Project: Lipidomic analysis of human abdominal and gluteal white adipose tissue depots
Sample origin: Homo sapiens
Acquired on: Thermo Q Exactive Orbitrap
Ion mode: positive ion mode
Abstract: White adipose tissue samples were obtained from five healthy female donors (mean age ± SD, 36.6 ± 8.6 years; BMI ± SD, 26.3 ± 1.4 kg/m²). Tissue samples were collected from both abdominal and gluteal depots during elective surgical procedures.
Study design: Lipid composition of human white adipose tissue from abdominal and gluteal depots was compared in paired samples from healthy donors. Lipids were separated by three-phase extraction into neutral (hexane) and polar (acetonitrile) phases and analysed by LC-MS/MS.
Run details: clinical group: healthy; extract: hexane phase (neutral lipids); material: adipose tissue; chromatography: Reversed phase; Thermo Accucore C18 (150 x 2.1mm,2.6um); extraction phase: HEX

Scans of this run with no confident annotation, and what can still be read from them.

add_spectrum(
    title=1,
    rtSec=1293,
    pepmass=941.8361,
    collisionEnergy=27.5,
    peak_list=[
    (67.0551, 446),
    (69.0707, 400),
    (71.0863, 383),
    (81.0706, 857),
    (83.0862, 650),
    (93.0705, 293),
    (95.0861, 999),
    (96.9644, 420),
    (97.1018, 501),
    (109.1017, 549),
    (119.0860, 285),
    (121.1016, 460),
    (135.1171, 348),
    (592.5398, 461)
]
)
Ion formula probably C60H110NO6+.

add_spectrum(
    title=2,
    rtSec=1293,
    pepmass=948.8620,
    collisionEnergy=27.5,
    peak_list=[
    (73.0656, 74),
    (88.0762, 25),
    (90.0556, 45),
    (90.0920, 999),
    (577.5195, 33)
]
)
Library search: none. Formula: undetermined. Small ions: 90.0920 C4H12NO+, 73.0656 C4H9O+.

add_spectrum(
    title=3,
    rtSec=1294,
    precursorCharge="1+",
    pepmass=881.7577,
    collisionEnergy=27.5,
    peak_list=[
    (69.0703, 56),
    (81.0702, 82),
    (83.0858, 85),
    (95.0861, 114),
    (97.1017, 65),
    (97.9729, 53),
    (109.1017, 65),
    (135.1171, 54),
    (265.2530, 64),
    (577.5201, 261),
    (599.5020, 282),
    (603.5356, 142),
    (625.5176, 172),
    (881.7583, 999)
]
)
Peaks explained: 625.5176 C39H70NaO4+, 599.5020 C37H68NaO4+. Ion C55H102NaO6+, likely [M+Na]+ of C55H102O6; structure open. Likely class: Glycerolipids.

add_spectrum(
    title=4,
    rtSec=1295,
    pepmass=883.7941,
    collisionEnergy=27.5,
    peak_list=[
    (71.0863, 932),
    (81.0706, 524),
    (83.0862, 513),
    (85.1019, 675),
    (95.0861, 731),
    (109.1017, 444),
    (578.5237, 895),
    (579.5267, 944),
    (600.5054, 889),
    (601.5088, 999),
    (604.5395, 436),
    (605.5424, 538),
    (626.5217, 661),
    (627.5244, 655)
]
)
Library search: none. Formula: undetermined. Small ions: 95.0861 C7H11+, 85.1019 C6H13+, 71.0863 C5H11+. The spectrum may be mixed.

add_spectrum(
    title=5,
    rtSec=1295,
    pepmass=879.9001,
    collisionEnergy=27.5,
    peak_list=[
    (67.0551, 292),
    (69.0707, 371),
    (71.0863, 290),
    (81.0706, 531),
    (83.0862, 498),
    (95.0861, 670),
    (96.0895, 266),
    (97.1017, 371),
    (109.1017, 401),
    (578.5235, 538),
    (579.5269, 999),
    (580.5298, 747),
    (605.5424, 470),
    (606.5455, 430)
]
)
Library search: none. Formula: undetermined. Small ions: 95.0861 C7H11+, 83.0862 C6H11+, 81.0706 C6H9+. The spectrum may be mixed.

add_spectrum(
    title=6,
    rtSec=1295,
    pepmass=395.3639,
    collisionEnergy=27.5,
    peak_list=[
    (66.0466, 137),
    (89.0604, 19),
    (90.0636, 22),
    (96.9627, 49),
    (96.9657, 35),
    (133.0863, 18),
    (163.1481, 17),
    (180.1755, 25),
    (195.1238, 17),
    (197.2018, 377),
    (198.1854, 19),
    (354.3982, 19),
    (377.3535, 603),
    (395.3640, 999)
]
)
Fragments: 377.3535 C24H45N2O+, 197.2018 C12H25N2+, 180.1755 C12H22N+. Ion formula probably C24H47N2O2+.
Possible structures for C24H46N2O2 [M+H]+ (probability): 1,14-diazacyclohexacosane-2,15-dione, O=C1CCCCCCCCCCCNC(=O)CCCCCCCCCCCN1, p=0.35; not listed, p=0.65

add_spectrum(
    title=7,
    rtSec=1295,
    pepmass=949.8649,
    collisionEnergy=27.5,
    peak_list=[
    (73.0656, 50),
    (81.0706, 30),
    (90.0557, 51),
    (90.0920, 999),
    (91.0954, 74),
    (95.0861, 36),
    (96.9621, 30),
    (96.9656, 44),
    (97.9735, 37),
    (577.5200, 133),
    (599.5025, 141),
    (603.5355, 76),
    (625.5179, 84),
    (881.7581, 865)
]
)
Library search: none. Formula: undetermined. Small ions: 90.0920 C4H12NO+, 90.0557 C3H8NO2+.

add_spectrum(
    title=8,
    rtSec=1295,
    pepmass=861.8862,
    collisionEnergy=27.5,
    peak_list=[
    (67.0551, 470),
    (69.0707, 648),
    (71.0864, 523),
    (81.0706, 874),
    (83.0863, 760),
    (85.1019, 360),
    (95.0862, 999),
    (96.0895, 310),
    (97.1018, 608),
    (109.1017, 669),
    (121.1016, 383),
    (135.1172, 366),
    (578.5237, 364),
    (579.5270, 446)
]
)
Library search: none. Formula: undetermined. Small ions: 95.0862 C7H11+, 83.0863 C6H11+, 81.0706 C6H9+. The spectrum may be mixed.

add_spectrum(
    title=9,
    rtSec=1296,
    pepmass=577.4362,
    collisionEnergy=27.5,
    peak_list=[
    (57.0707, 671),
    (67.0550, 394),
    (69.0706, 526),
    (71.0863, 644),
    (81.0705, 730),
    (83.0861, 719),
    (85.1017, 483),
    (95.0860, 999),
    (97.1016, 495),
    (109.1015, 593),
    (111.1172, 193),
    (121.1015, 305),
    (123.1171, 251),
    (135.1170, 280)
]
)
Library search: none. Tentative formulas, best first: C37H57N2O3+, score 0.09. Small ions: 95.0860 C7H11+, 83.0861 C6H11+, 81.0705 C6H9+. The spectrum may be mixed.

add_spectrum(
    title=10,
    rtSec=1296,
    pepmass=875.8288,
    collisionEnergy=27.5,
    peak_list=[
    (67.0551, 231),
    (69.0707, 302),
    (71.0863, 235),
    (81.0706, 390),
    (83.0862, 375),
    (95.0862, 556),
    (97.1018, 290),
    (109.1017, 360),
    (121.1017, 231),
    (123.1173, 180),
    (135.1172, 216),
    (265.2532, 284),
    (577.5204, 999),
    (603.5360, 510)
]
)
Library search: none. Formula: undetermined. Small ions: 95.0862 C7H11+, 83.0862 C6H11+, 81.0706 C6H9+. The spectrum may be mixed.

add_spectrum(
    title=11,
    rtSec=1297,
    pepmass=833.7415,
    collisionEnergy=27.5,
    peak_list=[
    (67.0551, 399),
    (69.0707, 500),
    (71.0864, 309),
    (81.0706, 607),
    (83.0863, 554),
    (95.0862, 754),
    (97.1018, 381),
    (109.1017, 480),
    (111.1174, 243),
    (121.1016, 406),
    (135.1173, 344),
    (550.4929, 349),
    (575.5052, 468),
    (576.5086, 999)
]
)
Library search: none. Formula: undetermined. Small ions: 95.0862 C7H11+, 83.0863 C6H11+, 81.0706 C6H9+.

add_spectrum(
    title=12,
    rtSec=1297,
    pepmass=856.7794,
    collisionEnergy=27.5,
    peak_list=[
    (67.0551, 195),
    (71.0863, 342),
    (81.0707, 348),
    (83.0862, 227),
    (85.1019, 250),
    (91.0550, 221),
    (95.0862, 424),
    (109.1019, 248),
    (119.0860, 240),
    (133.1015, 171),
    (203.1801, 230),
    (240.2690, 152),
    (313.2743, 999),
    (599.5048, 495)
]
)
Fragments: 599.5048 C39H67O4+, 313.2743 C19H37O3+, 95.0862 C7H11+, 81.0707 C6H9+. Ion formula probably C55H102NO5+.

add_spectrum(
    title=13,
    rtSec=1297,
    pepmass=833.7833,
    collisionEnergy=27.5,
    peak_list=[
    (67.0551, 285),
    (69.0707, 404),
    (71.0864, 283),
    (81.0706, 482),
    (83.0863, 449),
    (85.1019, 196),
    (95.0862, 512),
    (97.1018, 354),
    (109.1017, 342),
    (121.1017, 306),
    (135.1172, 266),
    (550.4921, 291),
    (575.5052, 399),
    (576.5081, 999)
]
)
Ion formula C53H102NO5+; adduct and structure open. Likely class: Glycerolipids. What was isolated is the M+1 isotope of that ion. The spectrum may be mixed.

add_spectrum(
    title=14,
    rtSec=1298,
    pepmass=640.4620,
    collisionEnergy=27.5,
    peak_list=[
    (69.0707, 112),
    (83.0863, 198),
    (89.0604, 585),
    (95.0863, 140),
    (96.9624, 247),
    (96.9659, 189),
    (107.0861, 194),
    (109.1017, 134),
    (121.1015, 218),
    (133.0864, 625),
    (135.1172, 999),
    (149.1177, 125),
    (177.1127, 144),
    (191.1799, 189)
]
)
Ion formula probably C32H66NO11+. This spectrum alone may not be enough to confirm it.

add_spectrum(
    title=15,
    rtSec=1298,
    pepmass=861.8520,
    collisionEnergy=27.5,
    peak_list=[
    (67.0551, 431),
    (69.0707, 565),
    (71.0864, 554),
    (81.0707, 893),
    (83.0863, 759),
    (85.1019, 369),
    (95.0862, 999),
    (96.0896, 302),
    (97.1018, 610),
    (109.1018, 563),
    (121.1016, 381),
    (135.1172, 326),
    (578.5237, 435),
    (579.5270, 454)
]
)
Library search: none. Formula: undetermined. Small ions: 95.0862 C7H11+, 83.0863 C6H11+, 81.0707 C6H9+. The spectrum may be mixed.

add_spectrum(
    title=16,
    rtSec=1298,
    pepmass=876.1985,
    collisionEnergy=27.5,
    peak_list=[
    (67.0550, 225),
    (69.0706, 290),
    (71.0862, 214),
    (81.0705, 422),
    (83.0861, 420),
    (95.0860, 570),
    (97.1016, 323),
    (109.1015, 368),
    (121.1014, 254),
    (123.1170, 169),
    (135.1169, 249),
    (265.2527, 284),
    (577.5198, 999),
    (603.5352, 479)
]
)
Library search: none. Formula: undetermined. Small ions: 95.0860 C7H11+, 83.0861 C6H11+, 81.0705 C6H9+. The spectrum may be mixed.

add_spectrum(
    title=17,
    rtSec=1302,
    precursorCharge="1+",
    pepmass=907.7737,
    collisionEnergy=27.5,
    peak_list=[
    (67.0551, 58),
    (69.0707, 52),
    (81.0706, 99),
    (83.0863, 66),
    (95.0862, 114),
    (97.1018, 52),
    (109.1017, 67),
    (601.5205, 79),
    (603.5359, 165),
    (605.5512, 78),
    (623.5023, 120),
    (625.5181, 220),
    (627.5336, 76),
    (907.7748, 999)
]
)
Peaks explained: 625.5181 C39H70NaO4+, 623.5023 C39H68NaO4+, 95.0862 C7H11+, 81.0706 C6H9+. Ion C57H104NaO6+, likely [M+Na]+ of C57H104O6; structure open. Likely class: Glycerolipids.

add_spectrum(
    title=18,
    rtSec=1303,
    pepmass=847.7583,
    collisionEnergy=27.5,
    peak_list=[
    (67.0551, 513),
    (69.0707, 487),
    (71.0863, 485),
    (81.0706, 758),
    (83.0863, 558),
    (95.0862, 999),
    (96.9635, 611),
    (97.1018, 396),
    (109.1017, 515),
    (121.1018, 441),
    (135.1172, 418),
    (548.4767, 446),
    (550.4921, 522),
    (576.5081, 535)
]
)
Ion formula probably C53H100NO6+.

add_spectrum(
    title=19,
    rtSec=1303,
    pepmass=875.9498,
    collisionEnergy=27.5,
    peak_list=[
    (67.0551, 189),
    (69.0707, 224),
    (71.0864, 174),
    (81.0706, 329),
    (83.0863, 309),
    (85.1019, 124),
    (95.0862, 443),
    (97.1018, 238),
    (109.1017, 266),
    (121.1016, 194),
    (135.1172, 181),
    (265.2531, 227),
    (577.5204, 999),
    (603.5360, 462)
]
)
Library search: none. Formula: undetermined. Small ions: 95.0862 C7H11+, 83.0863 C6H11+, 81.0706 C6H9+. The spectrum may be mixed.

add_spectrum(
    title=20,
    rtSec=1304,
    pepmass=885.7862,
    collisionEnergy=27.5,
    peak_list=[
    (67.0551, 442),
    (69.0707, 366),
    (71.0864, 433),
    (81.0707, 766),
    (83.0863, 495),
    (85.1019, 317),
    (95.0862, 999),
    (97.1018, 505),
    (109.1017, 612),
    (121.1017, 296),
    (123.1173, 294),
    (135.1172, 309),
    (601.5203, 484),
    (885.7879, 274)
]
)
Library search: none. Formula: undetermined. Small ions: 109.1017 C8H13+, 95.0862 C7H11+, 81.0707 C6H9+.

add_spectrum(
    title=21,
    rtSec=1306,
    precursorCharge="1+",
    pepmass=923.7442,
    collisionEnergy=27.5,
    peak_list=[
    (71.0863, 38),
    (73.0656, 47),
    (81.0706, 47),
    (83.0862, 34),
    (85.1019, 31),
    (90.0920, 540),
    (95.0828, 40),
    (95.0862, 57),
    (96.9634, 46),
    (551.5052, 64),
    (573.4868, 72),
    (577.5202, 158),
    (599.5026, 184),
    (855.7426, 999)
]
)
Ion formula probably C57H104KO6+. This ion alone may not settle the call.

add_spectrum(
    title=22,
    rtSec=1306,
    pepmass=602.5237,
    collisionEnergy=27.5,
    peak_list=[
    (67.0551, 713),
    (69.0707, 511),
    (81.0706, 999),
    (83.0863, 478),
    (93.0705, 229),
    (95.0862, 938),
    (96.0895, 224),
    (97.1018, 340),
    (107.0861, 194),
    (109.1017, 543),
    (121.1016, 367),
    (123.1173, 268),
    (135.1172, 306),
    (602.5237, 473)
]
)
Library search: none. Formula: undetermined. Small ions: 95.0862 C7H11+, 81.0706 C6H9+, 67.0551 C5H7+.

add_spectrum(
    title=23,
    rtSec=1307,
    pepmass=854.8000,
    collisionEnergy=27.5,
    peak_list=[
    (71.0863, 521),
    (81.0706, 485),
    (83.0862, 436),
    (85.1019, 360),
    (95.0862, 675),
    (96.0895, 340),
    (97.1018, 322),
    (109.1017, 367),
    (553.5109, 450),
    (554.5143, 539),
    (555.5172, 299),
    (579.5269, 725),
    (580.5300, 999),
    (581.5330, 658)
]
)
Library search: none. Formula: undetermined. Small ions: 95.0862 C7H11+, 81.0706 C6H9+, 71.0863 C5H11+.

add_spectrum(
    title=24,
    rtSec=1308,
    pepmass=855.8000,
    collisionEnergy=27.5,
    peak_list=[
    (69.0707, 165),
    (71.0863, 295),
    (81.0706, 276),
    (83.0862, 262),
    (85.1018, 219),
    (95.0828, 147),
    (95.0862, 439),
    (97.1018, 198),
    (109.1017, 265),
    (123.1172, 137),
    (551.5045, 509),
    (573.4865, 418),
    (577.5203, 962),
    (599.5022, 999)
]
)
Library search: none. Formula: undetermined. Small ions: 95.0862 C7H11+, 81.0706 C6H9+, 71.0863 C5H11+. The spectrum may be mixed.

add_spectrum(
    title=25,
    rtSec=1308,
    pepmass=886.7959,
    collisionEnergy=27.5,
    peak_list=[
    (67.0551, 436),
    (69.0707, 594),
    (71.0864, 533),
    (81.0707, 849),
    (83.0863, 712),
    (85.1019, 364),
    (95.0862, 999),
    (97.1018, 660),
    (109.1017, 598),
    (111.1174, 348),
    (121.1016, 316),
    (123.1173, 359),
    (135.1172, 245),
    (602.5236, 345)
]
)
Ion formula probably C57H105O6+.

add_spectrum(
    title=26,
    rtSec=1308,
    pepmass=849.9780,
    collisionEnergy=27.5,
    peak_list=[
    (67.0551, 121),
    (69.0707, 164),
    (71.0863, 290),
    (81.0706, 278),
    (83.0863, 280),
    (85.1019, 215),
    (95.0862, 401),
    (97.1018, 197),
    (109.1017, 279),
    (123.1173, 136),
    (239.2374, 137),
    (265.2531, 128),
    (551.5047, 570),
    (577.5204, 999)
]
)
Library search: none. Formula: undetermined. Small ions: 95.0862 C7H11+, 83.0863 C6H11+, 71.0863 C5H11+. The spectrum may be mixed.

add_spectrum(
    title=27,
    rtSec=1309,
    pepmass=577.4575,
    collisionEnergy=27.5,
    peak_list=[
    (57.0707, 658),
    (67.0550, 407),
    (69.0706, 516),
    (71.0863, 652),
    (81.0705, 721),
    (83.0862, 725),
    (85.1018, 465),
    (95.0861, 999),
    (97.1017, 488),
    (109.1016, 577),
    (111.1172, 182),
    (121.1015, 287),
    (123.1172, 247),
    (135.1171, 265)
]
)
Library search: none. Tentative formulas, best first: C34H61N2O5+, score 0.43. Small ions: 95.0861 C7H11+, 83.0862 C6H11+, 81.0705 C6H9+. The spectrum may be mixed.

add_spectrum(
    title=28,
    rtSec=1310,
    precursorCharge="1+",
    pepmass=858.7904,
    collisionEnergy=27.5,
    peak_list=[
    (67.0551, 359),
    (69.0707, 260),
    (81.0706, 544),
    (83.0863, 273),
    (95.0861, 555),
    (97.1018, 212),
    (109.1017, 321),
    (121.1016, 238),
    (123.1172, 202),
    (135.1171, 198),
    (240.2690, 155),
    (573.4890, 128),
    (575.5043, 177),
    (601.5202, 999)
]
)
Ion C55H104NO5+, likely [M+NH4]+ of C55H100O5; structure open.

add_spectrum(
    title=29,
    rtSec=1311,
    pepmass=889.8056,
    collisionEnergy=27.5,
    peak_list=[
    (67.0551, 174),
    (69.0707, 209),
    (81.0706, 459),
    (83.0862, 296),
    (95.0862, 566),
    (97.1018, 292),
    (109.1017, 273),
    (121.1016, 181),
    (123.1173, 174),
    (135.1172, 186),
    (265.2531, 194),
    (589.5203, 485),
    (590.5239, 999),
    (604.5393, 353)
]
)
Ion formula C56H106NO6+; adduct and structure open. What was isolated is the M+1 isotope of that ion.
